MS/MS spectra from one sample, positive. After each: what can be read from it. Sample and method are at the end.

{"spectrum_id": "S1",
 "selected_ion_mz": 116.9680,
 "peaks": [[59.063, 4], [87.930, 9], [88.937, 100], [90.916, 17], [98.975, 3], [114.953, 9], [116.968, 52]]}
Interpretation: Reads as inorganic or metal-containing ion. Observed at 750 s.

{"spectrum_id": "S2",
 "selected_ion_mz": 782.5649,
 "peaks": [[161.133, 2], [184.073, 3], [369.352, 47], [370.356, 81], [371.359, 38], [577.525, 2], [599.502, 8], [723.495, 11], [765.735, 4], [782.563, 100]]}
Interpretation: Best ion formula, uncertain: C42H82NNaO8P+. This spectrum alone may not be enough to confirm it. Observed at 749 s.
Peak formulas, by exact mass: 782.563 C42H82NNaO8P+ precursor; 723.495 C39H73NaO8P+

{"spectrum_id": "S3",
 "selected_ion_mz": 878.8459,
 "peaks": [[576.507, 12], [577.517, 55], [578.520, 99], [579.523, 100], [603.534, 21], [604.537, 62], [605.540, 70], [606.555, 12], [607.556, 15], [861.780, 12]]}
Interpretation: Best ion formula, uncertain: C56H112NO5+. Much of the strong signal is not assigned to this ion. Observed at 639 s.

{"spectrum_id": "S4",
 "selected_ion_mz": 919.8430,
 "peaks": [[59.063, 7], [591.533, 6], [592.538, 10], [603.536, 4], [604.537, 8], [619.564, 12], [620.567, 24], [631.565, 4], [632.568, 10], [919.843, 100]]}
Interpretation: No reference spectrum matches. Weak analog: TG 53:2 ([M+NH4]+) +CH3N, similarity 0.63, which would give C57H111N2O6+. No confident formula. Observed at 651 s.

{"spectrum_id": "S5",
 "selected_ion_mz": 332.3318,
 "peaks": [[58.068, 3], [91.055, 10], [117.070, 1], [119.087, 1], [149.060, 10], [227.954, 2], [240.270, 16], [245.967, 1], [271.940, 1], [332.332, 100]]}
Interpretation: Best ion formula, uncertain: C23H42N+. This spectrum alone may not be enough to confirm it. Observed at 874 s.
Peak formulas, by exact mass: 332.332 C23H42N+ precursor; 240.270 C16H34N+; 117.070 C9H9+; 91.055 C7H7+

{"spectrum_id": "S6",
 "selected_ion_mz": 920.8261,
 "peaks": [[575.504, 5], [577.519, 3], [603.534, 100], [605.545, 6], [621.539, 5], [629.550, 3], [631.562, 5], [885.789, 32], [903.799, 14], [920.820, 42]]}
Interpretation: Best ion formula, uncertain: C57H110NO7+. Observed at 579 s.
Peak formulas, by exact mass: 920.820 C57H110NO7+ precursor; 903.799 C57H107O7+; 885.789 C57H105O6+; 603.534 C39H71O4+; 575.504 C37H67O4+

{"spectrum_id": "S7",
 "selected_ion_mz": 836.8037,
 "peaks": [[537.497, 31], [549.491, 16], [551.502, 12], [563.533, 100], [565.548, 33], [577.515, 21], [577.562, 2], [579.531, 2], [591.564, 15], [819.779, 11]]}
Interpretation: Ion formula C53H106NO5+; adduct and structure open. Observed at 661 s.

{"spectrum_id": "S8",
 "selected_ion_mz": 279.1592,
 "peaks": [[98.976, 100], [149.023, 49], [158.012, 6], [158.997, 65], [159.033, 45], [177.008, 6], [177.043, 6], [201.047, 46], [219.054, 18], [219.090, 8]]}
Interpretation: Probably not a sample metabolite as such: calcium adduct ion, CaC10H27N2O4+. Observed at 856 s.

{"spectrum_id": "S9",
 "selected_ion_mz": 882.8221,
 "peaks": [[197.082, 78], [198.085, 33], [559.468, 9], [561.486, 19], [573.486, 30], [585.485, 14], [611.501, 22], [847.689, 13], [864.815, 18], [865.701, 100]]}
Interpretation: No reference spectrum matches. No confident formula. Losses from the precursor: H2O to 864.815. Observed at 603 s.

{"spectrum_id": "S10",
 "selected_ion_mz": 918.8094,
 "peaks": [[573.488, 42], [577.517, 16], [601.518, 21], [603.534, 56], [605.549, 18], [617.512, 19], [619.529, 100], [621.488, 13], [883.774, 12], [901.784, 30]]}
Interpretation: Best ion formula, uncertain: C57H108NO7+. Observed at 593 s.
Peak formulas, by exact mass: 901.784 C57H105O7+; 883.774 C57H103O6+; 619.529 C39H71O5+; 617.512 C39H69O5+; 605.549 C39H73O4+; 603.534 C39H71O4+; 601.518 C39H69O4+; 577.517 C37H69O4+; 573.488 C37H65O4+

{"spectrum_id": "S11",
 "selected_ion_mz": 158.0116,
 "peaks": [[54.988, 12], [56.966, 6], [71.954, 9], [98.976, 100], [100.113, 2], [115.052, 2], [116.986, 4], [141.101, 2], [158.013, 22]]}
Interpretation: Reads as inorganic or metal-containing ion. Observed at 748 s.

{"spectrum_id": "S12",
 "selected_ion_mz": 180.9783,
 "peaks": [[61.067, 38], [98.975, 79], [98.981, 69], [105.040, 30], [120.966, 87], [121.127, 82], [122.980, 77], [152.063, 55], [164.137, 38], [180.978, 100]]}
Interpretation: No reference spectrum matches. No confident formula. Observed at 732 s.

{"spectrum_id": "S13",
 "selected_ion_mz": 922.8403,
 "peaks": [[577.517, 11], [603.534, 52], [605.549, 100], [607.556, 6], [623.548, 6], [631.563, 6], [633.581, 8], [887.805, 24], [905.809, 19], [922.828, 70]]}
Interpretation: Ion C57H112NO7+, likely [M+NH4]+ of C57H108O7; structure open. Likely class: Glycerolipids. Observed at 596 s.
Peak formulas, by exact mass: 887.805 C57H107O6+; 633.581 C41H77O4+; 605.549 C39H73O4+; 577.517 C37H69O4+

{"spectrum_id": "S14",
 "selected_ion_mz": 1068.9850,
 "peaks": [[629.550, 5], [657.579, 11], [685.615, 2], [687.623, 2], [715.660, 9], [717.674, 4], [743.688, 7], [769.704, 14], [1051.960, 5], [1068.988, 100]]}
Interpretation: Ion C69H130NO6+, likely [M+NH4]+ of C69H126O6; structure open. Observed at 718 s.
Peak formulas, by exact mass: 1068.988 C69H130NO6+ precursor; 1051.960 C69H127O6+; 769.704 C51H93O4+; 743.688 C49H91O4+; 717.674 C47H89O4+; 715.660 C47H87O4+; 685.615 C45H81O4+; 657.579 C43H77O4+; 629.550 C41H73O4+

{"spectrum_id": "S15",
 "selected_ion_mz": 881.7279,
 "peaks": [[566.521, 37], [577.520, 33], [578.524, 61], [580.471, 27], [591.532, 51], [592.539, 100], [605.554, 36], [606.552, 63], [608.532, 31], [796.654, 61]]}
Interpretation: Best ion formula, uncertain: C55H97N2O6+. Another ion of the same compound would help confirm this. Observed at 584 s.
Peak formulas, by exact mass: 796.654 C51H88O6+•; 608.532 C40H68N2O2+•; 606.552 C41H70N2O+•; 577.520 C37H69O4+; 566.521 C38H66N2O+•

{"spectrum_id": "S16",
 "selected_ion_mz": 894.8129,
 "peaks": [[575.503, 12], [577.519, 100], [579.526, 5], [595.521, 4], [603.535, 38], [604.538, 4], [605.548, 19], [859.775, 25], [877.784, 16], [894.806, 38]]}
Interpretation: Best ion formula, uncertain: C55H108NO7+. Observed at 578 s.
Peak formulas, by exact mass: 894.806 C55H108NO7+ precursor; 877.784 C55H105O7+; 859.775 C55H103O6+; 605.548 C39H73O4+; 577.519 C37H69O4+

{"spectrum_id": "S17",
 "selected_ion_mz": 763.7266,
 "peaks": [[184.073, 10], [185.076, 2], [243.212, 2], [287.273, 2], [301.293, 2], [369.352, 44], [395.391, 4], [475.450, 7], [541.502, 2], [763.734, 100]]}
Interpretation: Probably CE 26:1, C53H94O2, as [M+H]+. Observed at 749 s.
Peak formulas, by exact mass: 763.734 C53H95O2+ precursor; 475.450 C32H59O2+; 395.391 C26H51O2+; 369.352 C27H45+; 287.273 C21H35+; 243.212 C18H27+

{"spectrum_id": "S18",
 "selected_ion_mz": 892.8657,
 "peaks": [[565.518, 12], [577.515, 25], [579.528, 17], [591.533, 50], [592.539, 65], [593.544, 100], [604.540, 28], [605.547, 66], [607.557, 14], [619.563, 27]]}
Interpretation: Best ion formula, uncertain: C57H114NO5+. Observed at 649 s.

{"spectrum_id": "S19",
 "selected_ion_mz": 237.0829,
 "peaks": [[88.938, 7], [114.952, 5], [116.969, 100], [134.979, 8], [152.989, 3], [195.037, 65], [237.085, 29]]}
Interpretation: Probably not a sample metabolite as such: calcium adduct ion, CaC8H21O3S+. Observed at 758 s.

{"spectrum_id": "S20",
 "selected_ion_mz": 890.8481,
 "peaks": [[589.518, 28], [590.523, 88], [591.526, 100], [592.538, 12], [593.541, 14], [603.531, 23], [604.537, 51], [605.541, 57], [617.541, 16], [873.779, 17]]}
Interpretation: Best ion formula, uncertain: C57H112NO5+. Observed at 634 s.

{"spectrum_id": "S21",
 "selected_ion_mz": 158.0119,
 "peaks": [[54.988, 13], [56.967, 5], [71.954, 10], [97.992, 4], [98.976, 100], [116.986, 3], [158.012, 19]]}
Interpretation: Reads as inorganic or metal-containing ion. Observed at 867 s.

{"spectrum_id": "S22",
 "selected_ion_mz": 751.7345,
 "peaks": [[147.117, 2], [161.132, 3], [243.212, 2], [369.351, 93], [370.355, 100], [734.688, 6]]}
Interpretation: Best ion formula, uncertain: C52H95O2+. Observed at 700 s.

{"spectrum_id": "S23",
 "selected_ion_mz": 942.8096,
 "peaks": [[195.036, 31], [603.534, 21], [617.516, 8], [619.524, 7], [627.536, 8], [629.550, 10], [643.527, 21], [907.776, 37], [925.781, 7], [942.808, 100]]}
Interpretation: Best ion formula, uncertain: C59H108NO7+. Observed at 574 s.
Peak formulas, by exact mass: 942.808 C59H108NO7+ precursor; 925.781 C59H105O7+; 907.776 C59H103O6+; 643.527 C41H71O5+; 629.550 C41H73O4+; 627.536 C41H71O4+; 617.516 C39H69O5+; 603.534 C39H71O4+

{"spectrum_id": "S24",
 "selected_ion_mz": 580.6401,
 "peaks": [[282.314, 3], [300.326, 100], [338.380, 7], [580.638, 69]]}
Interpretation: Best ion formula, uncertain: C39H82NO+. Likely class: Organonitrogen compounds. Observed at 671 s.
Peak formulas, by exact mass: 580.638 C39H82NO+ precursor; 338.380 C23H48N+; 300.326 C19H42NO+

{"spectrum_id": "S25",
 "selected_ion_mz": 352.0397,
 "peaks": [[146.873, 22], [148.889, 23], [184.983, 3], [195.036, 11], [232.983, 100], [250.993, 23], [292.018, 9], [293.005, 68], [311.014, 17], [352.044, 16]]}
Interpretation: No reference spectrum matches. Formula candidates: C9H16NNaO10P+ 0.08. Observed at 870 s.

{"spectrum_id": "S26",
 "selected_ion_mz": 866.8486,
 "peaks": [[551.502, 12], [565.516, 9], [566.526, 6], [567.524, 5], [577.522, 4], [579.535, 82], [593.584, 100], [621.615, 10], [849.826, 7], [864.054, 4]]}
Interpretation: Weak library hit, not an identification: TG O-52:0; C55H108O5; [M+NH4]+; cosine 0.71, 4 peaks. No confident formula. Observed at 693 s.

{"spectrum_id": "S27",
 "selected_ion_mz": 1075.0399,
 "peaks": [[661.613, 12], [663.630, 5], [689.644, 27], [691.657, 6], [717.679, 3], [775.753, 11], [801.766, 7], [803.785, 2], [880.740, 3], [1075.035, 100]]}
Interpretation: Best ion formula, uncertain: C69H136NO6+. Observed at 785 s.
Peak formulas, by exact mass: 1075.035 C69H136NO6+ precursor; 803.785 C53H103O4+; 801.766 C53H101O4+; 775.753 C51H99O4+; 717.679 C47H89O4+; 691.657 C45H87O4+; 689.644 C45H85O4+; 663.630 C43H83O4+; 661.613 C43H81O4+

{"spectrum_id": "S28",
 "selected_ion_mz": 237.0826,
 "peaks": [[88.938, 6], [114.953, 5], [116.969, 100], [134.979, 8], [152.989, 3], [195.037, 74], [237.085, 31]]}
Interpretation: Probably not a sample metabolite as such: calcium adduct ion, CaC8H21O3S+. Observed at 658 s.

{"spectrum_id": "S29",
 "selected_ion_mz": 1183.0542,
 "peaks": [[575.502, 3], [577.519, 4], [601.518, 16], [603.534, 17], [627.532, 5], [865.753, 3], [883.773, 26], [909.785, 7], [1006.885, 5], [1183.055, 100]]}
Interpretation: Ion formula C75H140NO8+; adduct and structure open. Observed at 688 s.

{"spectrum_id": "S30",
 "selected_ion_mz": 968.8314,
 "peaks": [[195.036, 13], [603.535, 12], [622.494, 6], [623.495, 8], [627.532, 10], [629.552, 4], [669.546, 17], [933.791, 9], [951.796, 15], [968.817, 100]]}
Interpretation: Best ion formula, uncertain: C61H110NO7+. Observed at 589 s.
Peak formulas, by exact mass: 933.791 C61H105O6+; 669.546 C43H73O5+; 629.552 C41H73O4+; 627.532 C41H71O4+; 623.495 C40H65NO4+•; 622.494 C41H66O4+•; 603.535 C39H71O4+

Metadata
Organism: Homo sapiens
Material: cultured liver cells
Strain: HepG2
Method: positive mode QTOF
Title: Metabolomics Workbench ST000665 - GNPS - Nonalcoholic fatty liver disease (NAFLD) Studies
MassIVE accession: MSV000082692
